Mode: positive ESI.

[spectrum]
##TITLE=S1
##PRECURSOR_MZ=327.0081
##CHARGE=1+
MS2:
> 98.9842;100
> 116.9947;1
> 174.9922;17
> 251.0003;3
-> Ion formula probably C9H19Cl3O4P+. Estimated probability 0.80. RT = 9.4 min.
Structure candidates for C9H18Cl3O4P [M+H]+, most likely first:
  Tris(2-chloropropyl) phosphate, CC(Cl)COP(=O)(OCC(C)Cl)OCC(C)Cl 0.39
  Tris(1-chloro-2-propyl)phosphate, CC(CCl)OP(=O)(OC(C)CCl)OC(C)CCl 0.17
  bis(1-chloropropan-2-yl) 2-chloropropyl phosphate, CC(Cl)COP(=O)(OC(C)CCl)OC(C)CCl 0.06
  1-chloropropan-2-yl bis(2-chloropropyl) phosphate, CC(Cl)COP(=O)(OCC(C)Cl)OC(C)CCl 0.04
  Tris(3-chloropropyl) phosphate, O=P(OCCCCl)(OCCCCl)OCCCCl 0.04
  none of these 0.30

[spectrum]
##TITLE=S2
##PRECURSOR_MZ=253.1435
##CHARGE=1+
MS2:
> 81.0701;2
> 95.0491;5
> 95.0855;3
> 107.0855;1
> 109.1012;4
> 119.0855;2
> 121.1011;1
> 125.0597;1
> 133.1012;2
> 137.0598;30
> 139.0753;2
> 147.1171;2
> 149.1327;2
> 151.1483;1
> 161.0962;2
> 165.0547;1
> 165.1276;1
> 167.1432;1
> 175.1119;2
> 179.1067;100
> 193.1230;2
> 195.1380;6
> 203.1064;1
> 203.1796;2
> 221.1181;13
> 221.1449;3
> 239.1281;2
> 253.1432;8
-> Likely formula C14H20O4 ([M+H]+, ion C14H21O4+). Estimated probability 0.89. RT = 9.7 min.
Peak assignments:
  95.0491: C6H7O+
  137.0598: C8H9O2+
  179.1067: C11H15O2+ (C3H6O2 lost)
  195.1380: C12H19O2+ (C2H2O2 lost)
  221.1181: C13H17O3+ (CH4O lost)
  253.1432: precursor

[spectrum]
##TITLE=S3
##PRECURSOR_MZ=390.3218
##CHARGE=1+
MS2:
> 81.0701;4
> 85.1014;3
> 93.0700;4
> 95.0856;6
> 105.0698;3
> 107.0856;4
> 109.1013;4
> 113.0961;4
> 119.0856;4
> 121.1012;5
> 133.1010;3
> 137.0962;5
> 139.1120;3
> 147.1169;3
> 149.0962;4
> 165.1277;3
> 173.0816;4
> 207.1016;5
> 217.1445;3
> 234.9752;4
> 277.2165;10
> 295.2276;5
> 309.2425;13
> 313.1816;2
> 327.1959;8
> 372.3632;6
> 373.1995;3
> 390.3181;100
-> Low-mass fragments fit 165.1277 C11H17O+, 149.0962 C10H13O+, 147.1169 C11H15+, 139.1120 C9H15O+, 137.0962 C9H13O+, 133.1010 C10H13+, 121.1012 C9H13+, 119.0856 C9H11+, 113.0961 C7H13O+, 109.1013 C8H13+, 107.0856 C8H11+, 105.0698 C8H9+, 95.0856 C7H11+, 93.0700 C7H9+, 85.1014 C6H13+, 81.0701 C6H9+. No formula scored well. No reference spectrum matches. RT = 10.2 min

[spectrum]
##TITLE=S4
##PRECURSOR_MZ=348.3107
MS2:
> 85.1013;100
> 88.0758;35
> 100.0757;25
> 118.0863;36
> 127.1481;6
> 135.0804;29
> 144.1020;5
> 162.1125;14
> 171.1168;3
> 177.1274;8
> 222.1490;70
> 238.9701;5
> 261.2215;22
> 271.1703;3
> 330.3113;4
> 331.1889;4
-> Likely formula C19H41NO4 ([M+H]+, ion C19H42NO4+). Estimated probability 0.88. RT = 9.2 min.
Structure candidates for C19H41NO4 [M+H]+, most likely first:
  1-[bis(2-hydroxyethyl)amino]-3-dodecoxypropan-2-ol, CCCCCCCCCCCCOCC(O)CN(CCO)CCO 0.27
  none of these 0.73
Peak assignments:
  85.1013: C6H13+
  88.0758: C4H10NO+
  100.0757: C5H10NO+
  118.0863: C5H12NO2+
  127.1481: C9H19+
  135.0804: C9H11O+
  144.1020: C7H14NO2+
  162.1125: C7H16NO3+
  177.1274: C12H17O+

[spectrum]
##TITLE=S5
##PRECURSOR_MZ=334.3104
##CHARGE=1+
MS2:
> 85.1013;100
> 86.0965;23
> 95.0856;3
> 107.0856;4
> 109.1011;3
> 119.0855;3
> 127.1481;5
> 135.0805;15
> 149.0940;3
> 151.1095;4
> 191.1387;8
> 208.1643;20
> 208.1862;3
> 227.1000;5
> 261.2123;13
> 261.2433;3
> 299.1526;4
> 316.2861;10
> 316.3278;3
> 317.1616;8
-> Ion formula probably C22H40NO+. Estimated probability 0.82. RT = 9.5 min.
Peak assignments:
  85.1013: C6H13+
  86.0965: C5H12N+
  127.1481: C9H19+
  135.0805: C9H11O+

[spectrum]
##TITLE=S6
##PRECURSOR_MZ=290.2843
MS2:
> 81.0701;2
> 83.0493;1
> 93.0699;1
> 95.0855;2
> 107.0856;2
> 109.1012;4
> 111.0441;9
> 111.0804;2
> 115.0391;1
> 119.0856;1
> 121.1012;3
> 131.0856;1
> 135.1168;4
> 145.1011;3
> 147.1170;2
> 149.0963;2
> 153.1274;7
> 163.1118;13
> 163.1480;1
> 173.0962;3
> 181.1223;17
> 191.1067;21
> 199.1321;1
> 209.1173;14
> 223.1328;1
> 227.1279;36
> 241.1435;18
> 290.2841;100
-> Ion formula C20H36N+; adduct and structure open. This scan alone may not settle the call. Some main peaks are unassigned, so the spectrum may be mixed. RT = 9.2 min

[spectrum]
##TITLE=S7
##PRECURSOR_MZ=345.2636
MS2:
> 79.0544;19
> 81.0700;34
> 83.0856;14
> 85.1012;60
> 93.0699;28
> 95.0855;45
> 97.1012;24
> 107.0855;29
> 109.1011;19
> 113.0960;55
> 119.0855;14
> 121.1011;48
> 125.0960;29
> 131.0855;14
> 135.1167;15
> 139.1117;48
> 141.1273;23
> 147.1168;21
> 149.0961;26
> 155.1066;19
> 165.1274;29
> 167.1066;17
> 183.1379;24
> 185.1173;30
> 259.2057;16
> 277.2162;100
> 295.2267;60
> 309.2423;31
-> Tentatively the lipid FA 18:1;O3 methyl ester (C19H36O5, [M+H]+). Estimated probability 0.54. RT = 9.7 min.
Peak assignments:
  79.0544: C6H7+
  81.0700: C6H9+
  83.0856: C6H11+
  85.1012: C6H13+
  93.0699: C7H9+
  95.0855: C7H11+
  97.1012: C7H13+
  107.0855: C8H11+
  109.1011: C8H13+
  113.0960: C7H13O+
  119.0855: C9H11+
  121.1011: C9H13+
  125.0960: C8H13O+
  131.0855: C10H11+
  135.1167: C10H15+
  139.1117: C9H15O+
  141.1273: C9H17O+
  147.1168: C11H15+
  149.0961: C10H13O+
  155.1066: C9H15O2+
  165.1274: C11H17O+
  167.1066: C10H15O2+
  183.1379: C11H19O2+
  185.1173: C10H17O3+
  259.2057: C18H27O+ (CH10O4 lost)
  277.2162: C18H29O2+ (CH8O3 lost)
  295.2267: C18H31O3+ (CH6O2 lost)
  309.2423: C19H33O3+ (2 H2O lost)

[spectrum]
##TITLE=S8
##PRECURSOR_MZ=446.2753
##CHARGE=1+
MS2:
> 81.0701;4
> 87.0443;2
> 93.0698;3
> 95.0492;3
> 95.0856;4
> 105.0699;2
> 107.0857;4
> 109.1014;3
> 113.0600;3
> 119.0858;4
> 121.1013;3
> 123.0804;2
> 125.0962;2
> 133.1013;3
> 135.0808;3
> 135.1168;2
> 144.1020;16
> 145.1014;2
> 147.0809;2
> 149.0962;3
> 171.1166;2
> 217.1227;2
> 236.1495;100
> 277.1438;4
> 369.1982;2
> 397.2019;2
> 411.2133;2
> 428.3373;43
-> Ion formula C22H40NO8+; adduct and structure open. This scan alone may not settle the call. Estimated probability 0.96. RT = 10.0 min.
Peak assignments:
  95.0856: C7H11+
  236.1495: C10H22NO5+

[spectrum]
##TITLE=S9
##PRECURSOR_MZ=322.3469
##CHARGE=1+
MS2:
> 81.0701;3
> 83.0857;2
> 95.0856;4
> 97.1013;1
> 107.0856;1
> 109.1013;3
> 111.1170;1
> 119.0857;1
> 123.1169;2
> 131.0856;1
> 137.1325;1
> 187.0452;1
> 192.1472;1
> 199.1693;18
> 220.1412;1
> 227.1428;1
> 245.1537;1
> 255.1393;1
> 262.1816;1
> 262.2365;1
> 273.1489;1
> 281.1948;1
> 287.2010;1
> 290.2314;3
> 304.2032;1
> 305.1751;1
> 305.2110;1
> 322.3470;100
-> Low-mass fragments fit 137.1325 C10H17+, 123.1169 C9H15+, 109.1013 C8H13+, 97.1013 C7H13+, 95.0856 C7H11+, 83.0857 C6H11+, 81.0701 C6H9+. No formula scored well. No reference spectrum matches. RT = 10.2 min

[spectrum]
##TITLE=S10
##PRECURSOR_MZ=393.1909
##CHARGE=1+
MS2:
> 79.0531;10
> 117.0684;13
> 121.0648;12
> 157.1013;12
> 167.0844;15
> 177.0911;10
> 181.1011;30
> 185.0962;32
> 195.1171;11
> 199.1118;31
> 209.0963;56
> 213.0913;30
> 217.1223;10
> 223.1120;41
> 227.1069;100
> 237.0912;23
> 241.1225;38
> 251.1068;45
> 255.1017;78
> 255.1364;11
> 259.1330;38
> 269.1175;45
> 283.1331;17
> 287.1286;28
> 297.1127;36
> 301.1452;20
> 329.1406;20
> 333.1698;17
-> Likely formula C21H28O7 ([M+H]+, ion C21H29O7+). Estimated probability 0.86. RT = 9.6 min.
Peak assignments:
  121.0648: C8H9O+
  157.1013: C12H13+
  177.0911: C11H13O2+
  181.1011: C14H13+
  185.0962: C13H13O+
  195.1171: C15H15+
  199.1118: C14H15O+
  209.0963: C15H13O+
  213.0913: C14H13O2+
  217.1223: C14H17O2+
  227.1069: C15H15O2+
  241.1225: C16H17O2+
  259.1330: C16H19O3+
  283.1331: C18H19O3+
  287.1286: C17H19O4+
  297.1127: C18H17O4+ (C3H12O3 lost)
  333.1698: C19H25O5+ (C2H4O2 lost)

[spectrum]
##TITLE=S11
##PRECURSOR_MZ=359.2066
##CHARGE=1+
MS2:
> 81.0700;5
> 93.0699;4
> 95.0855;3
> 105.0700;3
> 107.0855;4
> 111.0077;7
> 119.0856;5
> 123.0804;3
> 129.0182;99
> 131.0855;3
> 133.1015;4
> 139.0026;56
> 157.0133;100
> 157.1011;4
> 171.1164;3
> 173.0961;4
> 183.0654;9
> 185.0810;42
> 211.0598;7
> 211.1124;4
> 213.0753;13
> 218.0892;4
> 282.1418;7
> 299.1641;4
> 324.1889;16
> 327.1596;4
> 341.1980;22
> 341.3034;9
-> Likely formula C18H30O7 ([M+H]+, ion C18H31O7+). Estimated probability 0.89. RT = 9.5 min.
Peak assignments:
  81.0700: C6H9+
  111.0077: C5H3O3+
  119.0856: C9H11+
  129.0182: C5H5O4+
  133.1015: C10H13+
  157.0133: C6H5O5+
  173.0961: C12H13O+
  183.0654: C9H11O4+
  185.0810: C9H13O4+
  213.0753: C10H13O5+

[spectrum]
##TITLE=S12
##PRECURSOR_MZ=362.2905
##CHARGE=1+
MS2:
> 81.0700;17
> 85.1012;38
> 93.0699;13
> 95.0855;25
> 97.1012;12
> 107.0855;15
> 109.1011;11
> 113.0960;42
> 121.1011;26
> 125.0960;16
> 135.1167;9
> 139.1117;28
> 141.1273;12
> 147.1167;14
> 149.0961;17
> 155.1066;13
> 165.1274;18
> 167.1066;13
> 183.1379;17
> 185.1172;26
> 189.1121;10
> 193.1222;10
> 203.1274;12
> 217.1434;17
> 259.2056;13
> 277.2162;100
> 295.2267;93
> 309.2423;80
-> Candidate ion formulas, none certain: C19H40NO5+ 0.84. Assuming C19H40NO5+: assigned ions: 309.2423 C19H33O3+, 295.2267 C18H31O3+, 277.2162 C18H29O2+, 259.2056 C18H27O+, 217.1434 C11H21O4+, 203.1274 C10H19O4+, 193.1222 C12H17O2+, 189.1121 C9H17O4+, 185.1172 C10H17O3+, 183.1379 C11H19O2+, 167.1066 C10H15O2+, 165.1274 C11H17O+, 155.1066 C9H15O2+, 149.0961 C10H13O+, 147.1167 C11H15+, 141.1273 C9H17O+, 139.1117 C9H15O+, 135.1167 C10H15+, 125.0960 C8H13O+, 121.1011 C9H13+, 113.0960 C7H13O+, 109.1011 C8H13+, 107.0855 C8H11+, 97.1012 C7H13+, 95.0855 C7H11+, 93.0699 C7H9+, 85.1012 C6H13+, 81.0700 C6H9+. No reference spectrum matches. RT = 9.7 min

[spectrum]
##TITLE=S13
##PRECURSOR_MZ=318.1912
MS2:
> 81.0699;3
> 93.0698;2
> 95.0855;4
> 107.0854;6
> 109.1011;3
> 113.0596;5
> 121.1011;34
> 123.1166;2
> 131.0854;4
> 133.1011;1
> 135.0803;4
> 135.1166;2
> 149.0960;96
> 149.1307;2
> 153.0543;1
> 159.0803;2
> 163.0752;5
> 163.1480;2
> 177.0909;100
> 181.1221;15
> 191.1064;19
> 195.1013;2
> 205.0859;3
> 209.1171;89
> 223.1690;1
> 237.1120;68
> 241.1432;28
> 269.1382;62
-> Likely formula C15H24O6 ([M+NH4]+, ion C15H28NO6+). Estimated probability 1.00. RT = 9.5 min.
Peak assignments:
  95.0855: C7H11+
  107.0854: C8H11+
  113.0596: C6H9O2+
  121.1011: C9H13+
  149.0960: C10H13O+
  163.0752: C10H11O2+
  181.1221: C11H17O2+
  191.1064: C12H15O2+
  209.1171: C12H17O3+
  237.1120: C13H17O4+ (C2H11NO2 lost)
  241.1432: C13H21O4+ (C2H7NO2 lost)
  269.1382: C14H21O5+ (CH7NO lost)

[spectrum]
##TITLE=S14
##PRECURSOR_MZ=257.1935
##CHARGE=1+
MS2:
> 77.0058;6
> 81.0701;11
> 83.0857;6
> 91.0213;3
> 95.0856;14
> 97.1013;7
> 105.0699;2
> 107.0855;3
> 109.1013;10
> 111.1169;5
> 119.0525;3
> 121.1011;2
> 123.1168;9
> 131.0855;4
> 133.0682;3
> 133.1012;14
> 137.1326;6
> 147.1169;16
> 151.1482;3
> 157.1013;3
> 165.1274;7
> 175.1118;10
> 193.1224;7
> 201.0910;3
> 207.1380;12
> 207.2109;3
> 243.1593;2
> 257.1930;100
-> Likely formula C15H28OS ([M+H]+, ion C15H29OS+). This scan alone may not settle the call. Estimated probability 0.84. RT = 10.3 min.
Peak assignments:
  77.0058: C2H5OS+
  81.0701: C6H9+
  83.0857: C6H11+
  91.0213: C3H7OS+
  95.0856: C7H11+
  97.1013: C7H13+
  105.0699: C8H9+
  107.0855: C8H11+
  109.1013: C8H13+
  111.1169: C8H15+
  119.0525: C5H11OS+
  121.1011: C9H13+
  123.1168: C9H15+
  133.0682: C6H13OS+
  133.1012: C10H13+
  137.1326: C10H17+
  151.1482: C11H19+
  165.1274: C11H17O+ (C4H12S lost)
  207.2109: C15H27+ (H2OS lost)
  257.1930: precursor

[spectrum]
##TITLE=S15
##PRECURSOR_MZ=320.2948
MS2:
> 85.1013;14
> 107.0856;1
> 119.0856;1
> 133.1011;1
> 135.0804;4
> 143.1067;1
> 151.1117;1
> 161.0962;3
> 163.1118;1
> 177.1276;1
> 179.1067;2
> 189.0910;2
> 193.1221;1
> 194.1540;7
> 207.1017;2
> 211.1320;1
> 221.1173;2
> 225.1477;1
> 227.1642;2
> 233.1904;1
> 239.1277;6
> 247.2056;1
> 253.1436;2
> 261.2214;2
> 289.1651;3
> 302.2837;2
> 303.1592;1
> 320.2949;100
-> Tentatively benzyl-(2-hydroxydodecyl)-dimethylazanium, CCCCCCCCCCC(O)C[N+](C)(C)Cc1ccccc1 or a related isomer (C21H38NO, [M]+). This scan alone may not settle the call. Estimated probability 0.57. RT = 9.3 min.
Structure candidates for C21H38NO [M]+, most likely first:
  benzyl-(2-hydroxydodecyl)-dimethylazanium, CCCCCCCCCCC(O)C[N+](C)(C)Cc1ccccc1 0.57
  none of these 0.43
Peak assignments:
  85.1013: C6H13+
  107.0856: C8H11+
  119.0856: C9H11+
  133.1011: C10H13+
  135.0804: C9H11O+
  151.1117: C10H15O+
  161.0962: C11H13O+
  163.1118: C11H15O+
  177.1276: C12H17O+
  194.1540: C12H20NO+
  233.1904: C16H25O+ (C5H13N lost)
  247.2056: C17H27O+ (C4H11N lost)
  261.2214: C18H29O+ (C3H9N lost)
  302.2837: C21H36N+ (H2O lost)
  320.2949: precursor

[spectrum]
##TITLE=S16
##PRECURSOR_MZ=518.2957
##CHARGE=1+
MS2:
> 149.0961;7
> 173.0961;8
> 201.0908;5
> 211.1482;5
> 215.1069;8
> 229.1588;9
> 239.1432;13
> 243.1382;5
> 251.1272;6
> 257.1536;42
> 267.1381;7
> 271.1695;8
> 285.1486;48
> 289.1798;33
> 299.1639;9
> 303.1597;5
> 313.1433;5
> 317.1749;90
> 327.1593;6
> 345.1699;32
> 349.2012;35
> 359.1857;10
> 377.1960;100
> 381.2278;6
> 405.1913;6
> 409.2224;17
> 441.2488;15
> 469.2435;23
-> Ion formula C25H44NO10+; adduct and structure open. This scan alone may not settle the call. Some main peaks are unassigned, so the spectrum may be mixed. RT = 10.3 min

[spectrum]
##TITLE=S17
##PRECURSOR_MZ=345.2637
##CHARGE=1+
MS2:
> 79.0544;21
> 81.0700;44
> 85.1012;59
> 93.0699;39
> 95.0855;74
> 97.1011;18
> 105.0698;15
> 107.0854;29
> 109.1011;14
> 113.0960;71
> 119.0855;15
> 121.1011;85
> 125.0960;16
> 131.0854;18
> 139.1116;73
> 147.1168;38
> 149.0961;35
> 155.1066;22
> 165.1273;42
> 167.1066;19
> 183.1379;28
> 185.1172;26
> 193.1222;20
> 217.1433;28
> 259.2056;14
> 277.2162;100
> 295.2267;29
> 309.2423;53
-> Tentatively the lipid FA 18:1;O3 methyl ester (C19H36O5, [M+H]+). Estimated probability 0.54. RT = 10.1 min.
Peak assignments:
  79.0544: C6H7+
  81.0700: C6H9+
  85.1012: C6H13+
  93.0699: C7H9+
  95.0855: C7H11+
  97.1011: C7H13+
  105.0698: C8H9+
  107.0854: C8H11+
  109.1011: C8H13+
  113.0960: C7H13O+
  119.0855: C9H11+
  121.1011: C9H13+
  125.0960: C8H13O+
  131.0854: C10H11+
  139.1116: C9H15O+
  147.1168: C11H15+
  149.0961: C10H13O+
  155.1066: C9H15O2+
  165.1273: C11H17O+
  167.1066: C10H15O2+
  183.1379: C11H19O2+
  185.1172: C10H17O3+
  217.1433: C11H21O4+
  259.2056: C18H27O+ (CH10O4 lost)
  277.2162: C18H29O2+ (CH8O3 lost)
  295.2267: C18H31O3+ (CH6O2 lost)
  309.2423: C19H33O3+ (2 H2O lost)

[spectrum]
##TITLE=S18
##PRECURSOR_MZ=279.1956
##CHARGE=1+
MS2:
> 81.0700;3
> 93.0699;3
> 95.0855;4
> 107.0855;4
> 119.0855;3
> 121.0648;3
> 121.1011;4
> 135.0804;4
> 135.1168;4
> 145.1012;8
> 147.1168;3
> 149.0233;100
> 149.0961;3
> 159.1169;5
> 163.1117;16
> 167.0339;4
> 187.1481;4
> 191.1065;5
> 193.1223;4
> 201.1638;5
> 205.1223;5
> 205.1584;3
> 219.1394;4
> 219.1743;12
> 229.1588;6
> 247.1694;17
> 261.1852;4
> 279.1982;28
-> Ion formula C17H27O3+; adduct and structure open. RT = 10.2 min

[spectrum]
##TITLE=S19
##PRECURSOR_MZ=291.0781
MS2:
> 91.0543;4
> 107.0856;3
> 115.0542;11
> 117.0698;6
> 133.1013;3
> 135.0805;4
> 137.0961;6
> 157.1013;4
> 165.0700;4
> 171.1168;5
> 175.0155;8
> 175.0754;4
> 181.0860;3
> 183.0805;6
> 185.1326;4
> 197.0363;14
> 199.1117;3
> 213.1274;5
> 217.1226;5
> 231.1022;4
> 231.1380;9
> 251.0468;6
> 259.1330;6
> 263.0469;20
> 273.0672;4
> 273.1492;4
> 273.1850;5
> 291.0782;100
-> Likely metal adduct ion. Estimated probability 0.52. RT = 9.5 min

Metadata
Source given for the study: environmental samples
Mass spectrometer: Q Exactive
Study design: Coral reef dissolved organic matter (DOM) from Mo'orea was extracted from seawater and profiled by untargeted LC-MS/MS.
Material: seawater DOM (PPL extract)
Setting: coral reef, Mo'orea
Method: Q Exactive LC-MS/MS, PPL extract
Dataset: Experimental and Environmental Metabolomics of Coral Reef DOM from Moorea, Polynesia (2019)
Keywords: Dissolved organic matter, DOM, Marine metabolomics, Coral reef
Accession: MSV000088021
